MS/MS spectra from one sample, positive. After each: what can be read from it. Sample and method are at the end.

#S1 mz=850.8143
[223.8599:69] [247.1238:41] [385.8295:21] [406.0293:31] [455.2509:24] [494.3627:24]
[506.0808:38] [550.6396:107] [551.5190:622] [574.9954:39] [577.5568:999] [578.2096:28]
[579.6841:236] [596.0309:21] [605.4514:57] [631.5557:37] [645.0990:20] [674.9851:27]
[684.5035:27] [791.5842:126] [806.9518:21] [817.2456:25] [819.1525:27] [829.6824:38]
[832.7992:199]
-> Best ion formula, uncertain: C54H108NO5+. Eluted at 4362 s.

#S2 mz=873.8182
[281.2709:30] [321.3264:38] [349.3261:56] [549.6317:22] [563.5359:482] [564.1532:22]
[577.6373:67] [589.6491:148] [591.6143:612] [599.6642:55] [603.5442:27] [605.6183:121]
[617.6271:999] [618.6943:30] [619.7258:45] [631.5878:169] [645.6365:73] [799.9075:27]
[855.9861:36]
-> Best ion formula, uncertain: C57H109O5+. Eluted at 4367 s.

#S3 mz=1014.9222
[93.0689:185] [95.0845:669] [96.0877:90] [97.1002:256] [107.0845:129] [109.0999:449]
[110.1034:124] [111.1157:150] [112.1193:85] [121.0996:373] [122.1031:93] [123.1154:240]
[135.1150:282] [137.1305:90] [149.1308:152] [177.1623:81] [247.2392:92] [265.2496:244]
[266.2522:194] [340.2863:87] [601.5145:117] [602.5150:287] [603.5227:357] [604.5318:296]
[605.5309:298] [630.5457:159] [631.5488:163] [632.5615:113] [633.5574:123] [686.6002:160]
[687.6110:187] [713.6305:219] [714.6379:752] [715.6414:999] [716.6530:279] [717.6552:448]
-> Fragments with one fitting formula: 149.1308 C11H17+, 137.1305 C10H17+, 135.1150 C10H15+, 123.1154 C9H15+, 121.0996 C9H13+, 111.1157 C8H15+, 109.0999 C8H13+, 107.0845 C8H11+, 97.1002 C7H13+, 95.0845 C7H11+, 93.0689 C7H9+. No formula scored well. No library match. Eluted at 4382 s.

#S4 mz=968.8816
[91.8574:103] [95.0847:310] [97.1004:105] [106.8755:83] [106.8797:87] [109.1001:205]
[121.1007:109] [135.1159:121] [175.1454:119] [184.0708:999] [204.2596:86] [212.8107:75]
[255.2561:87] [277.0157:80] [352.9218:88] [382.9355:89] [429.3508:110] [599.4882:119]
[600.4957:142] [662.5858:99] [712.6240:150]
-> Fragments with one fitting formula: 109.1001 C8H13+, 97.1004 C7H13+, 95.0847 C7H11+. No formula scored well. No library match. Eluted at 4364 s.

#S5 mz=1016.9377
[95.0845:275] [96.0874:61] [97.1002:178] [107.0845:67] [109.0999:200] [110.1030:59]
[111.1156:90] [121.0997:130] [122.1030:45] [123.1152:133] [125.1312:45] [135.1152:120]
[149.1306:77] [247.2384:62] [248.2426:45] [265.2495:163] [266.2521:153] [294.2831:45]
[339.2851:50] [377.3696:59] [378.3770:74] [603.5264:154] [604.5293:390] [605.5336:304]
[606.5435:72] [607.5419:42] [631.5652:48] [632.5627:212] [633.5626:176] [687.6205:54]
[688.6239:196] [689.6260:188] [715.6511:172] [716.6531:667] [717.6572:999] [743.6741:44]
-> Fragments with one fitting formula: 149.1306 C11H17+, 135.1152 C10H15+, 123.1152 C9H15+, 121.0997 C9H13+, 111.1156 C8H15+, 109.0999 C8H13+, 107.0845 C8H11+, 97.1002 C7H13+, 95.0845 C7H11+. No formula scored well. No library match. Eluted at 4405 s.

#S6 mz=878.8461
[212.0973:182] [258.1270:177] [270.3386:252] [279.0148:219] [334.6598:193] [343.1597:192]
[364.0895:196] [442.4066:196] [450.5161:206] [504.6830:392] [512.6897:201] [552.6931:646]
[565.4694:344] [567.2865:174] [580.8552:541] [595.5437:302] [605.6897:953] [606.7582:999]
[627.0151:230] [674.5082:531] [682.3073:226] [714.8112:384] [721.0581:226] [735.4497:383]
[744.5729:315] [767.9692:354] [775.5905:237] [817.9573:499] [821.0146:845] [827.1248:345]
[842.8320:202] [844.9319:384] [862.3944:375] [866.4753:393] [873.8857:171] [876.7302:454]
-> Best ion formula, uncertain: C56H112NO5+. A better scan would help confirm this. Eluted at 4386 s.

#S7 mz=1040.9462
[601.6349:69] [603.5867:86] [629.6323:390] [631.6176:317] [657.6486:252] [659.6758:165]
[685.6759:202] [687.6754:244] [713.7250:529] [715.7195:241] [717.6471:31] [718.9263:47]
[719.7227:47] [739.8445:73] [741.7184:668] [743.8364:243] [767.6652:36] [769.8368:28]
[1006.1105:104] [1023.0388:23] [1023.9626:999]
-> Best ion formula, uncertain: C67H126NO6+. A better scan would help confirm this. Eluted at 4410 s.

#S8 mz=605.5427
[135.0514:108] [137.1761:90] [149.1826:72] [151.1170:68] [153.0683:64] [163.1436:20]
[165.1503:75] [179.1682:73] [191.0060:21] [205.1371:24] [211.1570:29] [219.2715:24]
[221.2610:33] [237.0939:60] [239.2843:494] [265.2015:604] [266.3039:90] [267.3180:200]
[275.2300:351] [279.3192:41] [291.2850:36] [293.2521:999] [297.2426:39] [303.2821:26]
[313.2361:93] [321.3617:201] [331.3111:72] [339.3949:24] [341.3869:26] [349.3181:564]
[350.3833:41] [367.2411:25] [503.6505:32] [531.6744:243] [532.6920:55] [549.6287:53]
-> The ion is C39H73O4+. A better scan would help confirm this. Some main peaks are unassigned, so the spectrum may be mixed. Eluted at 4373 s.

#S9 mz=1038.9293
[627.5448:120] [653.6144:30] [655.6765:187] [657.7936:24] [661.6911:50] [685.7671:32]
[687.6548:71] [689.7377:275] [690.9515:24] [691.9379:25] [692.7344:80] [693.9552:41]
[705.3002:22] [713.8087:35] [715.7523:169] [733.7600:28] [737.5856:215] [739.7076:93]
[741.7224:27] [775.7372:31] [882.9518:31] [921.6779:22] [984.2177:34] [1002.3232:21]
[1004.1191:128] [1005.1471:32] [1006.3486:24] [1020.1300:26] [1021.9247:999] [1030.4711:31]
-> The ion is C67H124NO6+. A better scan would help confirm this. Eluted at 4394 s.

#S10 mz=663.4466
[95.0845:41][C7H11+] [97.1002:24] [109.1000:26] [439.1977:179][C26H32O4P+] [495.2601:999][C30H40O4P+] [551.3212:536][C34H48O4P+]
[607.3829:117][C38H56O4P+]
-> Likely Tris(2,4-di-tert-butylphenyl)phosphate, CC(C)(C)c1ccc(OP(=O)(Oc2ccc(C(C)(C)C)cc2C(C)(C)C)Oc2ccc(C(C)(C)C)cc2C(C)(C)C)c(C(C)(C)C)c1 (C42H63O4P, [M+H]+). Class: Organic phosphoric acids and derivatives. Eluted at 4359 s.
Candidates for C42H63O4P [M+H]+, with the chance of each: Tris(2,4-di-tert-butylphenyl)phosphate, CC(C)(C)c1ccc(OP(=O)(Oc2ccc(C(C)(C)C)cc2C(C)(C)C)Oc2ccc(C(C)(C)C)cc2C(C)(C)C)c(C(C)(C)C)c1 80%; tris(3,5-ditert-butylphenyl) phosphate, CC(C)(C)c1cc(OP(=O)(Oc2cc(C(C)(C)C)cc(C(C)(C)C)c2)Oc2cc(C(C)(C)C)cc(C(C)(C)C)c2)cc(C(C)(C)C)c1 4%; none of these 16%

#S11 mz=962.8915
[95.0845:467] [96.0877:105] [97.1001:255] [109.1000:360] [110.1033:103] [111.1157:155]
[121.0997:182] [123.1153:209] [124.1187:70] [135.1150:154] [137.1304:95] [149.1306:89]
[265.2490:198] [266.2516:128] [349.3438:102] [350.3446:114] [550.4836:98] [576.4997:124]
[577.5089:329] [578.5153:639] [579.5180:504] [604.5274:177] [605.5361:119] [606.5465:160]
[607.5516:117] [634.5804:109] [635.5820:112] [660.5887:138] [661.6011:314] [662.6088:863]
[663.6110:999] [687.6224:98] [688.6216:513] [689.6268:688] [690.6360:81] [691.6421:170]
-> Best ion formula, uncertain: C61H118NO6+. The selected precursor is its M+2 isotope peak. Eluted at 4384 s.

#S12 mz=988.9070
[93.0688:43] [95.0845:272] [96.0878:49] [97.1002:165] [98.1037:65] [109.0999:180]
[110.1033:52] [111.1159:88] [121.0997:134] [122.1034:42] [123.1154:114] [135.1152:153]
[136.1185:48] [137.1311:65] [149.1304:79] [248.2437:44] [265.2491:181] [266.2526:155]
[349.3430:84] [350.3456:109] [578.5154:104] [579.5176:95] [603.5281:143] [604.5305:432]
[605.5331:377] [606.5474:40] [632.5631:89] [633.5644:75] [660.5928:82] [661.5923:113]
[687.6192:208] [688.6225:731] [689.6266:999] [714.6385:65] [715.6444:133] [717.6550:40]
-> Fragments with one fitting formula: 149.1304 C11H17+, 137.1311 C10H17+, 135.1152 C10H15+, 123.1154 C9H15+, 121.0997 C9H13+, 111.1159 C8H15+, 109.0999 C8H13+, 97.1002 C7H13+, 95.0845 C7H11+. No formula scored well. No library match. Eluted at 4374 s.

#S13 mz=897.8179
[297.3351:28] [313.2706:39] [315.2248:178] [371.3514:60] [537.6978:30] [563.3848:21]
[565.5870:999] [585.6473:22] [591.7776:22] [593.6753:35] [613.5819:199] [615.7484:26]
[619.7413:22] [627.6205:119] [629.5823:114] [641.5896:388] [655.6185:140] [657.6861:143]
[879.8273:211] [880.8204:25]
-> Best ion formula, uncertain: C59H109O5+. Eluted at 4364 s.

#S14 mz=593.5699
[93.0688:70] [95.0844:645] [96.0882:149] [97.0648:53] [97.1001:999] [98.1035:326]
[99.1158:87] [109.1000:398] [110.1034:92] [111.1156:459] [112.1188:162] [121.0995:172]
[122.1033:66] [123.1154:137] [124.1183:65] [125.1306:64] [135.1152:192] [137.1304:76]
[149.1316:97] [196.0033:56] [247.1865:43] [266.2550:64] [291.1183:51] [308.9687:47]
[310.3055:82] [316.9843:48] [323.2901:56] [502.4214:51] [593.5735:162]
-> Fragments with one fitting formula: 135.1152 C10H15+, 123.1154 C9H15+, 121.0995 C9H13+, 111.1156 C8H15+, 109.1000 C8H13+, 99.1158 C7H15+, 97.1001 C7H13+, 95.0844 C7H11+, 93.0688 C7H9+. No formula scored well. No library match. Eluted at 4370 s.

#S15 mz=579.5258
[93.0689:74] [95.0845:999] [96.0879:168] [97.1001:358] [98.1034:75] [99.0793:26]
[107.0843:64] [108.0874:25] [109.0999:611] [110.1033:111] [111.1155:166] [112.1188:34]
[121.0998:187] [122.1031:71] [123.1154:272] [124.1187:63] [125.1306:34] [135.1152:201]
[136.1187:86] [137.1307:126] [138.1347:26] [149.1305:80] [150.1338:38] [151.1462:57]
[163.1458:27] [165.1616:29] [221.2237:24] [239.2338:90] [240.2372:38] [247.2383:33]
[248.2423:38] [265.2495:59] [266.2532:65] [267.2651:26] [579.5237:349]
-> Fragments with one fitting formula: 151.1462 C11H19+, 149.1305 C11H17+, 137.1307 C10H17+, 135.1152 C10H15+, 123.1154 C9H15+, 121.0998 C9H13+, 111.1155 C8H15+, 109.0999 C8H13+, 107.0843 C8H11+, 97.1001 C7H13+, 95.0845 C7H11+, 93.0689 C7H9+. No formula scored well. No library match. Eluted at 4376 s.

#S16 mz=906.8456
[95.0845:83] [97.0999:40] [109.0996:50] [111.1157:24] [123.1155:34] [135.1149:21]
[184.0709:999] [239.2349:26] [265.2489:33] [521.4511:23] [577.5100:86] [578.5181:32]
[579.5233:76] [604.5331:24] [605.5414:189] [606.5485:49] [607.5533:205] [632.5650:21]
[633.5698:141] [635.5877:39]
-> Fragments with one fitting formula: 109.0996 C8H13+, 95.0845 C7H11+. No formula scored well. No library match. Eluted at 4368 s.

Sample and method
Species: Homo sapiens
Instrument: LTQ Orbitrap Velos
Method: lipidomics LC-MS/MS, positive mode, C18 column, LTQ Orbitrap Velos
Treatment: pandemic H1N1 influenza virus (Cal04)
Material: cultured lung cells, lipid extract
Strain: Calu-3
Extract: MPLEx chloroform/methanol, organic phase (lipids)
Time: 12 h
Project: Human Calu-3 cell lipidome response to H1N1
